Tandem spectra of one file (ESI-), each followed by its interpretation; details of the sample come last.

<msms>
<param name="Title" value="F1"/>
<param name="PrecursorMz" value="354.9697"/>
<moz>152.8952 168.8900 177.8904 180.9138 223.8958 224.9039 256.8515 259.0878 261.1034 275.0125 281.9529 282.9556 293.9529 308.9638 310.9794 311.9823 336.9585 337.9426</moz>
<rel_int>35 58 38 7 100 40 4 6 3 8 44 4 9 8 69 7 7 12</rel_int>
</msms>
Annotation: Reads as inorganic or metal-containing ion. Estimated probability 0.65. Energy setting: 35.

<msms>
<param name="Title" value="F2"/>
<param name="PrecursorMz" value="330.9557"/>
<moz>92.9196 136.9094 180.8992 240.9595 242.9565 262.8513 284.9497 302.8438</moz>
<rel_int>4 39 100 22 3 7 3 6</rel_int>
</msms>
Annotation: Reads as inorganic or metal-containing ion. Estimated probability 0.65. Energy setting: 35.

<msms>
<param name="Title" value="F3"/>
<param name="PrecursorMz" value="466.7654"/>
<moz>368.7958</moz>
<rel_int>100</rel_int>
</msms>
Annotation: Reads as inorganic or metal-containing ion. Estimated probability 0.80. Energy setting: 35.
